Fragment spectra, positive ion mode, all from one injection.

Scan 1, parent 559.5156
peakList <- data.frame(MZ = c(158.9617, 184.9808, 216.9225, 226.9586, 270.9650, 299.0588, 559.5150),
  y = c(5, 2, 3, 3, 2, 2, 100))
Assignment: Reads as inorganic or metal-containing ion. A better scan would help confirm this. Confidence 0.78. Retention 9.8 min.

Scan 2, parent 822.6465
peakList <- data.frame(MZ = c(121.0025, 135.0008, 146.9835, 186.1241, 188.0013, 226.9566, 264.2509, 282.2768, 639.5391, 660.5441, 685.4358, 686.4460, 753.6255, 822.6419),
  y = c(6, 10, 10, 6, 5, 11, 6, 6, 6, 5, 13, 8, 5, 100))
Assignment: Tentative composition C46H89NNaO9+. A better scan would help confirm this. Retention 10.0 min.

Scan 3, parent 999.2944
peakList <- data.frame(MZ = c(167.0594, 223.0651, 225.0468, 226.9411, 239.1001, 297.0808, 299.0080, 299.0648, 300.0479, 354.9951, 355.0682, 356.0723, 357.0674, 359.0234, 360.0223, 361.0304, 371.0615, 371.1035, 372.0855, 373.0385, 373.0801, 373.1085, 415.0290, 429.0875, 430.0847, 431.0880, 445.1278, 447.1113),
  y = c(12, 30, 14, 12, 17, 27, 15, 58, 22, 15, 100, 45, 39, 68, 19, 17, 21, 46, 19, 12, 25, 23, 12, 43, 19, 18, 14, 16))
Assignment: Reads as siloxane background ion. Confidence 0.95. Retention 10.1 min.

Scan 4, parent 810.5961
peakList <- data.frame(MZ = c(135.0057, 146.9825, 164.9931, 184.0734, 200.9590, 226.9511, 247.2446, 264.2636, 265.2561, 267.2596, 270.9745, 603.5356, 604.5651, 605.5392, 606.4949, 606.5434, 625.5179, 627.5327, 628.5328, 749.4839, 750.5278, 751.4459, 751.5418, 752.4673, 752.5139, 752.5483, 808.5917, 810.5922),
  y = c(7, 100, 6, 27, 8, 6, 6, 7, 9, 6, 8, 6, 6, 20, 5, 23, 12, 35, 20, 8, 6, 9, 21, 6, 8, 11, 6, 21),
  assignment = c(NA, NA, NA, "C5H15NO4P+", NA, NA, "C18H31+", NA, NA, NA, NA, "C39H71O4+", "C39H74NO3+", NA, NA, NA, NA, NA, "C40H70NO4+", NA, NA, NA, NA, NA, NA, NA, NA, "C46H85NO8P+ (precursor)"))
Assignment: Tentative composition C46H85NO8P+. Confidence 0.59. Retention 10.2 min.

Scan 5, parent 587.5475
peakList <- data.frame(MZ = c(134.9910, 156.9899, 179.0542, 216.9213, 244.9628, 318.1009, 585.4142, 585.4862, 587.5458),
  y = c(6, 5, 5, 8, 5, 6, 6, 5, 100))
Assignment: Reads as inorganic or metal-containing ion. A better scan would help confirm this. Confidence 0.77. Retention 10.6 min.

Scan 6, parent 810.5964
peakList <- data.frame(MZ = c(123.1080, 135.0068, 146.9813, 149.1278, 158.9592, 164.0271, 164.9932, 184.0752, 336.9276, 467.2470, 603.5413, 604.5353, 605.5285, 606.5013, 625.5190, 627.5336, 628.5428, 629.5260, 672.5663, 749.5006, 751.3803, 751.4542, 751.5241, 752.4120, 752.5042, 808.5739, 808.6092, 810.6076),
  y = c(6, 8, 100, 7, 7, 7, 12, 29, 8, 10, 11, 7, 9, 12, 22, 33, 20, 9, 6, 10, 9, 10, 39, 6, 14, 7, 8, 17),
  assignment = c(NA, NA, NA, NA, NA, NA, "C4H6O5P+", "C12H10NO+", NA, NA, NA, NA, "C35H74O5P+", "C37H69NO3P+", NA, "C41H71O4+", NA, NA, "C39H79NO5P+", NA, NA, NA, "C43H76O8P+", NA, NA, NA, NA, "C46H85NO8P+ (precursor)"))
Assignment: Tentative composition C46H85NO8P+. Likely class: Glycerophospholipids. Confidence 0.87. Retention 10.7 min.

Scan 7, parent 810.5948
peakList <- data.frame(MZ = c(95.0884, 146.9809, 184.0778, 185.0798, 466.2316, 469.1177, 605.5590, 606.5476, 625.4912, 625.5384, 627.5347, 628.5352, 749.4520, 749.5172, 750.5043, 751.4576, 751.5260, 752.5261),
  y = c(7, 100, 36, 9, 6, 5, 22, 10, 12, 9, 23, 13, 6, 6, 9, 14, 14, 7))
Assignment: Ion formula C46H85NO8P+; adduct and structure open. A better scan would help confirm this. Retention 11.2 min.

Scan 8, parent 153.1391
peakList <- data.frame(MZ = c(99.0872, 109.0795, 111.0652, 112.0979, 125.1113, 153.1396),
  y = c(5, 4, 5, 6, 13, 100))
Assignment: Tentative composition C9H17N2+. Retention 11.3 min.

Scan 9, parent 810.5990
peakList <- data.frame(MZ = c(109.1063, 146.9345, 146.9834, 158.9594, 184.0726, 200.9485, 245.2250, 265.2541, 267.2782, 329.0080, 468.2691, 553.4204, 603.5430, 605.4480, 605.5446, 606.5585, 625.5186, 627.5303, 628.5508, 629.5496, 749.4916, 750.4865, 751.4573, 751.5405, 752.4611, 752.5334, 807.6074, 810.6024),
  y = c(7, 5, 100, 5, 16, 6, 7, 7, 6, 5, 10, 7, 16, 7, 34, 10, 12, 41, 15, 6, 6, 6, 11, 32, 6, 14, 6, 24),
  assignment = c(NA, NA, "C4H4O4P+", NA, "C5H15NO4P+", NA, "C18H29+", "C18H33O+", NA, NA, "C21H43NO8P+", "C29H62O7P+", NA, NA, NA, NA, NA, NA, NA, "C41H73O4+", NA, NA, NA, NA, NA, NA, NA, "C46H85NO8P+ (precursor)"))
Assignment: Probably PC 38:4, C46H84NO8P, as [M+H]+. Confidence 0.76. Retention 11.6 min.

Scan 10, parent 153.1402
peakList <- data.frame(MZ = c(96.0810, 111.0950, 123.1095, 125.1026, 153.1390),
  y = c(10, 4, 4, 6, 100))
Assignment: Ion formula C9H17N2+; adduct and structure open. Retention 11.8 min.

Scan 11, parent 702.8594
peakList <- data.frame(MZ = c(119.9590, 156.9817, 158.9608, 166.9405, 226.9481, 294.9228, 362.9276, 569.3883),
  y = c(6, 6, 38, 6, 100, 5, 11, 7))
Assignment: Probably not a sample metabolite as such: salt cluster ion, C7H14O21P2Na9+. A better scan would help confirm this. Confidence 0.80. Retention 12.1 min.

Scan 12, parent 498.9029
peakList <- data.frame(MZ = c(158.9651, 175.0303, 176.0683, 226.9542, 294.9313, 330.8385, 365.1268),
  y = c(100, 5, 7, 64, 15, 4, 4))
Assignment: Reads as inorganic or metal-containing ion. Confidence 0.80. Retention 12.1 min.

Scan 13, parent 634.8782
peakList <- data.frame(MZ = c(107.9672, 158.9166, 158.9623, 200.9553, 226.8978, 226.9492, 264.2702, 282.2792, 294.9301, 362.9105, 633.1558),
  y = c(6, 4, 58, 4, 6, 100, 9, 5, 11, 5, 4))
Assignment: Reads as inorganic or metal-containing ion. Confidence 0.80. Retention 12.1 min.

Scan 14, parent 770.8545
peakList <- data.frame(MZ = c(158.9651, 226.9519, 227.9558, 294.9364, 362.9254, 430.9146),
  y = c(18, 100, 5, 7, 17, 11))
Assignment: Probably not a sample metabolite as such: salt cluster ion, C11H7O18F6Na10+. A better scan would help confirm this. Confidence 0.88. Retention 12.2 min.

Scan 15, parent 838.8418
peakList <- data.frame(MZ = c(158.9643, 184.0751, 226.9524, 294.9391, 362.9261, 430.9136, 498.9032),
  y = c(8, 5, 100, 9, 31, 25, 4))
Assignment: Probably not a sample metabolite as such: salt cluster ion, C12H8O20F6Na11+. Confidence 0.89. Retention 12.2 min.

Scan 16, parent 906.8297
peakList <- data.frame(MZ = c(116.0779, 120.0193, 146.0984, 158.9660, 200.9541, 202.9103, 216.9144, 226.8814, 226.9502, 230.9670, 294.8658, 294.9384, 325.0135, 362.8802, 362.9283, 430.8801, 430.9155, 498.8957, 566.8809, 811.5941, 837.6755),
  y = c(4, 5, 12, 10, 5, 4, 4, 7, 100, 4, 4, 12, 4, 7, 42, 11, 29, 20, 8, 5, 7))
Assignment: Probably not a sample metabolite as such: salt cluster ion, C13H13O26Na14+. Confidence 0.90. Retention 12.3 min.

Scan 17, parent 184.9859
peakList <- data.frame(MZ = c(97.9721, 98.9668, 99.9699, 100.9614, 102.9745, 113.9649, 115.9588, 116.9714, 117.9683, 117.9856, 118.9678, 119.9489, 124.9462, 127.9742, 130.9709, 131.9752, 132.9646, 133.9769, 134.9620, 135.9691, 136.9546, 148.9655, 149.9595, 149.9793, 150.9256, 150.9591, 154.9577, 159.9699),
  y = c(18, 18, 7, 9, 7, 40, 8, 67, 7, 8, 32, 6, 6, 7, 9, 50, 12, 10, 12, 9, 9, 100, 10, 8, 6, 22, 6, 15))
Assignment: Reads as inorganic or metal-containing ion. Confidence 0.80. Retention 12.4 min.

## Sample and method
Source given for the study: animalia
Mass spectrometer: maXis
Preparation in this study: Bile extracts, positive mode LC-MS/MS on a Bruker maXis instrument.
Method: positive mode LC-MS/MS, maXis
Material: bile
Title: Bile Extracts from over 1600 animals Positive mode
Keywords: Bile Acids, Animals, Bile Salts
MassIVE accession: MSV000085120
